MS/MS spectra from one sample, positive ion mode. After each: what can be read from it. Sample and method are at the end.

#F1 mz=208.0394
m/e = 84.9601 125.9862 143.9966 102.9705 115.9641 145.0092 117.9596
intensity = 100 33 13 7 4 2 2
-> Reads as calcium adduct ion (CaC7H10N3O2+). Confidence 0.80. RT = 20.5 min

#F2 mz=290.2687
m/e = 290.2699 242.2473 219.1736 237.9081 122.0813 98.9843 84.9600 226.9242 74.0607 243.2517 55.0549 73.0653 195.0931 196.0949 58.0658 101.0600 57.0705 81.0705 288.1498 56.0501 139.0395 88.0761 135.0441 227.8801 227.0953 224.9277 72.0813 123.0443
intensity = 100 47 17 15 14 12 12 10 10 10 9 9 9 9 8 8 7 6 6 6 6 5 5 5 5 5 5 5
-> Ion formula probably C16H36NO3+. Confidence 0.87. RT = 20.5 min.
Annotated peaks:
m/z 55.0549 C4H7+
m/z 56.0501 C3H6N+
m/z 57.0705 C4H9+
m/z 58.0658 C3H8N+
m/z 72.0813 C4H10N+
m/z 73.0653 C4H9O+
m/z 74.0607 C3H8NO+
m/z 81.0705 C6H9+
m/z 88.0761 C4H10NO+
m/z 101.0600 C5H9O2+
m/z 122.0813 C4H12NO3+
m/z 242.2473 C15H32NO+ (CH4O2 lost)
m/z 290.2699 precursor
Ranked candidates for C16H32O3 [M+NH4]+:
16-hydroxypalmitic acid, O=C(O)CCCCCCCCCCCCCCCO (0.25)
hydroxyhexadecanoate, CCCCCCCCCCCCCCC(O)C(=O)O (0.06)
something else (0.69)

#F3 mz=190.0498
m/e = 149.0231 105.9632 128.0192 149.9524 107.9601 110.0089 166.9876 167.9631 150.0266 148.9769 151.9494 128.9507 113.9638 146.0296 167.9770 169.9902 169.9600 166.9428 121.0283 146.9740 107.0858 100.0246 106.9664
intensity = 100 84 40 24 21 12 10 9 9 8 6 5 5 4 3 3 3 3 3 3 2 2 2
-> Ion formula probably C10H8NO3+. Much of the strong signal is not assigned to this ion. RT = 20.5 min

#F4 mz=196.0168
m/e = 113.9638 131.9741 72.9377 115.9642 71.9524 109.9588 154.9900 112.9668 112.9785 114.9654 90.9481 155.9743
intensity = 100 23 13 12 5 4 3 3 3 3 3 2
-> Reads as inorganic or metal-containing ion. Confidence 0.80. RT = 20.5 min

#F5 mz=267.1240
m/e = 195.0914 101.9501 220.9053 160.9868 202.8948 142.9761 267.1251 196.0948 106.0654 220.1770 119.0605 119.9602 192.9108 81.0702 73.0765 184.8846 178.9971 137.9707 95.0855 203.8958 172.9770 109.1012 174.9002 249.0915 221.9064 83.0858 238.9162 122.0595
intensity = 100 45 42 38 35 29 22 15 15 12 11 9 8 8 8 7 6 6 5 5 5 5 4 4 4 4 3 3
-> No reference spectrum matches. Formula: undetermined. Low-mass fragments fit 119.0605 C7H7N2+, 106.0654 C7H8N+, 95.0855 C7H11+, 81.0702 C6H9+, 73.0765 C3H9N2+. RT = 20.5 min

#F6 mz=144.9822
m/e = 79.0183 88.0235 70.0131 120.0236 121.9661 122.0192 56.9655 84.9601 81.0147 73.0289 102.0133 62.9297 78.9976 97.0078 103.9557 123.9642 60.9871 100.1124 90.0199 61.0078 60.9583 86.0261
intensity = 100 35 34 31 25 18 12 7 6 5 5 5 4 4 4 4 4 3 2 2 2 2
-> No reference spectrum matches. Formula: undetermined. RT = 20.5 min

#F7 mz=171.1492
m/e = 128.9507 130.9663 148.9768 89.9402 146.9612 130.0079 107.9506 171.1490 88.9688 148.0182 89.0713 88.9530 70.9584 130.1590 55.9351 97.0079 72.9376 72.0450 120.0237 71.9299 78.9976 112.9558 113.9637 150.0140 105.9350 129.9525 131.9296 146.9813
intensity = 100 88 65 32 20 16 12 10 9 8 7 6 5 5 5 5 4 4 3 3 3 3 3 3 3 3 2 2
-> Ion formula probably C9H19N2O+. The call may need more than this one scan. Much of the strong signal is not assigned to this ion. RT = 20.5 min

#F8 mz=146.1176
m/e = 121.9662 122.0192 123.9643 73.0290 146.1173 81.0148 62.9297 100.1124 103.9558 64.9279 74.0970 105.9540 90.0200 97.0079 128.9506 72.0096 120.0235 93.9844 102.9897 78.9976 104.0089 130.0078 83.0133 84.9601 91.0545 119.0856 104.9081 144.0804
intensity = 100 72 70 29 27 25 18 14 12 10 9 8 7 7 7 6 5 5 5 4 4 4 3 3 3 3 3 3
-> Ion formula probably C7H16NO2+. Much of the strong signal is not assigned to this ion. RT = 20.6 min

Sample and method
Source: Nelumbo nucifera
Acquired on: Q Exactive
Study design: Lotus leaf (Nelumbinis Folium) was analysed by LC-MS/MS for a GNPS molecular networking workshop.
Method: Q Exactive
Material: leaf
Project: Workshop molecular network
Keywords: Lotus leaf (Nelumbinis Folium), GNPS
